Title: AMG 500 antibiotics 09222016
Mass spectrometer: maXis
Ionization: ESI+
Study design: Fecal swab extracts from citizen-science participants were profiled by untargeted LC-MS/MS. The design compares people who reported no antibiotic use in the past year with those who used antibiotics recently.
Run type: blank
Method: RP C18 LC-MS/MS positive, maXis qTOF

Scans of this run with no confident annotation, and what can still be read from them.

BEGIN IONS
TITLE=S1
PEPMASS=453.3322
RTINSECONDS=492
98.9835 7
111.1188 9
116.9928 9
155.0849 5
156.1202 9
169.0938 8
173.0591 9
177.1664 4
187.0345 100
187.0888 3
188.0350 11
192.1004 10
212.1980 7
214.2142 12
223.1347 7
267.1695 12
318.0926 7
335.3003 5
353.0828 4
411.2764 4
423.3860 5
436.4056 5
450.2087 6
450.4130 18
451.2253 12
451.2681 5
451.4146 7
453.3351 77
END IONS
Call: Tentative composition C28H46NaO3+. Another ion of the same compound would help confirm this. Some main peaks are unassigned, so the spectrum may be mixed.

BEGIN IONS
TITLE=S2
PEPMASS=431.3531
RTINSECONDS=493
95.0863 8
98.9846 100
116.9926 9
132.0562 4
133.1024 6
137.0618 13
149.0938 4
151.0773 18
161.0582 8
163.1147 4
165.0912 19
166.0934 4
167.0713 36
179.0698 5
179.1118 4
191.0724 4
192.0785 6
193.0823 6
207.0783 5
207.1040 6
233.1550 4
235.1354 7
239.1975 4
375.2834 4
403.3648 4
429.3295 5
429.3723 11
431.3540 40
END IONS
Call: Ion formula C28H47O3+; adduct and structure open. A better scan would help confirm this. Some main peaks are unassigned, so the spectrum may be mixed.

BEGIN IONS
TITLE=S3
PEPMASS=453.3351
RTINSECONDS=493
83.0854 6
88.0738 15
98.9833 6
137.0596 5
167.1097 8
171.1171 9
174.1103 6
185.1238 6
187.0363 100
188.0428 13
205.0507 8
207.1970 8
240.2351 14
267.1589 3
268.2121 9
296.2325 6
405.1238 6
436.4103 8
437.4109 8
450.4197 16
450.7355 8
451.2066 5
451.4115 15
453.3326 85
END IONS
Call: Tentative composition C30H45O3+. A better scan would help confirm this. Some main peaks are unassigned, so the spectrum may be mixed.

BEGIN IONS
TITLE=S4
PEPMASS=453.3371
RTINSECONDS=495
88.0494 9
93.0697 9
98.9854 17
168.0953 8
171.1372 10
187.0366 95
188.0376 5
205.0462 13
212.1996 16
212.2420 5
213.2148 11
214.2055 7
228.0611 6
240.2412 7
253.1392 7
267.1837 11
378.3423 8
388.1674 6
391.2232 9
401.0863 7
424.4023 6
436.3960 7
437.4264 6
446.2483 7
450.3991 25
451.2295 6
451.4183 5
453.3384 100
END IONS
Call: Tentative composition C30H45O3+. A better scan would help confirm this. Some main peaks are unassigned, so the spectrum may be mixed.

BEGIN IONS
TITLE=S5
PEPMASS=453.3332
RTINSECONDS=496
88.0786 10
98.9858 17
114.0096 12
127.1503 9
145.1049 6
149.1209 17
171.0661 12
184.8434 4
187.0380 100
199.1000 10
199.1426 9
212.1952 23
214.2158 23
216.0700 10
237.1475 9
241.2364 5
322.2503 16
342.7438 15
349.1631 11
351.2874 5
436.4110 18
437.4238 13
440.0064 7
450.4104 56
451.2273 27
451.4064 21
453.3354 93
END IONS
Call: Tentative composition C30H45O3+. A better scan would help confirm this.

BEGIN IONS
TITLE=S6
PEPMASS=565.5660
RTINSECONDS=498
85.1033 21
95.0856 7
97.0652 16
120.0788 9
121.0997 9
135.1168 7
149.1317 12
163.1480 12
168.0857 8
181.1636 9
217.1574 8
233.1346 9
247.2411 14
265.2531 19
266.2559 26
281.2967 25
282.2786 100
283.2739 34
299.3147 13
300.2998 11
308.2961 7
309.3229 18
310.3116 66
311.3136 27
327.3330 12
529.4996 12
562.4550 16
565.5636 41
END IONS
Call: Tentative composition C36H73N2O2+. Estimated probability 0.58.
Chance of each structure for C36H72N2O2 [M+H]+: N-[2-(hexadecanoylamino)ethyl]octadecanamide, CCCCCCCCCCCCCCCCCC(=O)NCCNC(=O)CCCCCCCCCCCCCCC: 32% | N-[4-(hexadecanoylamino)butyl]hexadecanamide, CCCCCCCCCCCCCCCC(=O)NCCCCNC(=O)CCCCCCCCCCCCCCC: 5% | not listed: 63%

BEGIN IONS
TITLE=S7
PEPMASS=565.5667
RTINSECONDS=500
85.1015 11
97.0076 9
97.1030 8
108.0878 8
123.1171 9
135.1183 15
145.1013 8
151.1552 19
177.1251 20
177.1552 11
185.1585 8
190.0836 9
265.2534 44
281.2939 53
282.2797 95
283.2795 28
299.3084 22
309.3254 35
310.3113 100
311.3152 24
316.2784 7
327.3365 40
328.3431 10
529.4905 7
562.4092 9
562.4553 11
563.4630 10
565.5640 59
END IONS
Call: Tentative composition C36H73N2O2+. Estimated probability 0.84.
Chance of each structure for C36H72N2O2 [M+H]+: N-[2-(hexadecanoylamino)ethyl]octadecanamide, CCCCCCCCCCCCCCCCCC(=O)NCCNC(=O)CCCCCCCCCCCCCCC: 29% | N-[4-(hexadecanoylamino)butyl]hexadecanamide, CCCCCCCCCCCCCCCC(=O)NCCCCNC(=O)CCCCCCCCCCCCCCC: 20% | not listed: 51%

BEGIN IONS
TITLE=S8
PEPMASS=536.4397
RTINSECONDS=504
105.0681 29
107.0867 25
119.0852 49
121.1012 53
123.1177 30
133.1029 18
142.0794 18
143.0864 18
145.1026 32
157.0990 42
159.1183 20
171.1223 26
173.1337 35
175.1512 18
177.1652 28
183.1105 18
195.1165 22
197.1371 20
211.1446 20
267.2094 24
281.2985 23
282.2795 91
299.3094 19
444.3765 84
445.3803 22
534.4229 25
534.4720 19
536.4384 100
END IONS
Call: No confident formula. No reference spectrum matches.

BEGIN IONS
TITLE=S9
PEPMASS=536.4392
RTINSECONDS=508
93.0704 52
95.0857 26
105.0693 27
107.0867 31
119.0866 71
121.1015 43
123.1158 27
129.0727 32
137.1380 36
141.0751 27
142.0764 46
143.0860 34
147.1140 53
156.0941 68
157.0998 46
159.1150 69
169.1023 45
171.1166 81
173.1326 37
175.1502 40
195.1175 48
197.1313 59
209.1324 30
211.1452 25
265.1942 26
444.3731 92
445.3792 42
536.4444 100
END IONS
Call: No confident formula. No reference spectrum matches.

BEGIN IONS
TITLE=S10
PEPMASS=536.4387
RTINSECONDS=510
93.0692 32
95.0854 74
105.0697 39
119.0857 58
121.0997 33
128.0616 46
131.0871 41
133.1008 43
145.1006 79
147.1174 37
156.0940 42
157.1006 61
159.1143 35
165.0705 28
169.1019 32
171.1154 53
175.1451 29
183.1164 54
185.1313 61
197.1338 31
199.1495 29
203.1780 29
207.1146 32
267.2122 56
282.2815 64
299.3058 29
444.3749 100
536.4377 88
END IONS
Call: No confident formula. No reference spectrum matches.

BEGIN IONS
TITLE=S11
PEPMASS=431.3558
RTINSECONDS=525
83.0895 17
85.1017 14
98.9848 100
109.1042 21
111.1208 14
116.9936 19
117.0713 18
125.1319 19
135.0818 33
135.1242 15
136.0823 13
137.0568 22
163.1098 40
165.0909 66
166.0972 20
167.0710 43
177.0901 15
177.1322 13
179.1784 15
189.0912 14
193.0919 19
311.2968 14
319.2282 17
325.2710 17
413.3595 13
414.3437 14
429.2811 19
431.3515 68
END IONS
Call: No confident formula. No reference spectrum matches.

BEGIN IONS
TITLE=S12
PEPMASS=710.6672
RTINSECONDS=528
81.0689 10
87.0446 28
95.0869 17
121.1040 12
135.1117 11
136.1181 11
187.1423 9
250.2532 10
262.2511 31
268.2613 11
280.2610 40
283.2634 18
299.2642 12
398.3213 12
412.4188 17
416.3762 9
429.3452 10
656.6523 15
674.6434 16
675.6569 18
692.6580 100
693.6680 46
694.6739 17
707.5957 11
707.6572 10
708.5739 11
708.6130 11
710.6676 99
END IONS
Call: Neutral losses: H2O to 692.6580, 2 H2O to 674.6434. Tentative composition C44H88NO5+. A better scan would help confirm this.

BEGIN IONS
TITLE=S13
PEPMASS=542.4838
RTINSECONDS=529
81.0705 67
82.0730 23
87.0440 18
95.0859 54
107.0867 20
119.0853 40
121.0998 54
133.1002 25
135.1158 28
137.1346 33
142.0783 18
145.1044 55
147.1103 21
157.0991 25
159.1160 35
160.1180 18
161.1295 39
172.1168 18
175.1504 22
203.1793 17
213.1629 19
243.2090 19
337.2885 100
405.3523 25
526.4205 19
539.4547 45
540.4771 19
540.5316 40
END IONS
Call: No confident formula. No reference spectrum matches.

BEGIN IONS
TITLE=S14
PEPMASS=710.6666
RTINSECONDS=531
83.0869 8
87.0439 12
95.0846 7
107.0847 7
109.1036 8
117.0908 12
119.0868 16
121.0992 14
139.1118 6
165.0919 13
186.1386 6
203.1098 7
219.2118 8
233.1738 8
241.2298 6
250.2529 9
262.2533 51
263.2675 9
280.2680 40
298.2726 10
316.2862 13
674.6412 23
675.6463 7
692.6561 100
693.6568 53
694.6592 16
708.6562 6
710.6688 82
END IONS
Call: Neutral losses: H2O to 692.6561. Ion C44H88NO5+, likely [M+H]+ of C44H87NO5; structure open. Estimated probability 0.91.

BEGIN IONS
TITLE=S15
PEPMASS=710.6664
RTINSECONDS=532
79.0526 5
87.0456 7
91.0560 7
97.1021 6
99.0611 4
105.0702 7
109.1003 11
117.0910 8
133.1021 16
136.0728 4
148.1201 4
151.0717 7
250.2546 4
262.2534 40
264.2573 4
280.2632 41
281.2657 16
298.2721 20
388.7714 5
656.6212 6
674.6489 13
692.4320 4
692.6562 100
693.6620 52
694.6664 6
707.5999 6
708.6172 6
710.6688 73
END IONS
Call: Neutral losses: H2O to 692.6562. Ion C44H88NO5+, likely [M+H]+ of C44H87NO5; structure open. Class: Sphingolipids. Estimated probability 0.92.

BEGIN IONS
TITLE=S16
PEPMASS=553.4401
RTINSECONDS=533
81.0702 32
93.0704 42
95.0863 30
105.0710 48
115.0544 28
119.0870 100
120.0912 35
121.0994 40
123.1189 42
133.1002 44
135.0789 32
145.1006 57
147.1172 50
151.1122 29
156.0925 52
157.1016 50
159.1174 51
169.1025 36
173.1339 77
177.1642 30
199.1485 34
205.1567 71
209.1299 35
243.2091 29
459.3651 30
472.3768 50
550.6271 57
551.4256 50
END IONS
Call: No confident formula. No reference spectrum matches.

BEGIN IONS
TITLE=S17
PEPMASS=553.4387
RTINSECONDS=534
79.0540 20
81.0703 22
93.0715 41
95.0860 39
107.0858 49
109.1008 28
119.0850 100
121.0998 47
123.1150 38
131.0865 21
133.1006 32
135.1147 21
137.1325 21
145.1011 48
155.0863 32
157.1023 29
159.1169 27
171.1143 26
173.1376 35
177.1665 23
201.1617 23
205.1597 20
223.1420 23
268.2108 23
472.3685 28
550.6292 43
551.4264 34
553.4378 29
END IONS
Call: No confident formula. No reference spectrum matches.

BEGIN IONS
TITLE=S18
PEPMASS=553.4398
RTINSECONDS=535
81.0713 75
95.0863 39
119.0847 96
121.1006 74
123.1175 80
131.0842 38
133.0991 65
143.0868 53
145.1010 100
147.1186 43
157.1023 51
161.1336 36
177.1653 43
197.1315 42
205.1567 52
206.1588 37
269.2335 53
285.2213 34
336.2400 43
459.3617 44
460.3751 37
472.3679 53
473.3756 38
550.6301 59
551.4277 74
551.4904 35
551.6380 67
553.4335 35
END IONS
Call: Tentative composition C40H57O+.

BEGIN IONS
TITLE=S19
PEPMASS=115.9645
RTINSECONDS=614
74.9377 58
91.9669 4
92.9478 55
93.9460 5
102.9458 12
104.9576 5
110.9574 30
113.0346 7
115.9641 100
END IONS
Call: Likely inorganic or metal-containing ion. Estimated probability 0.80.
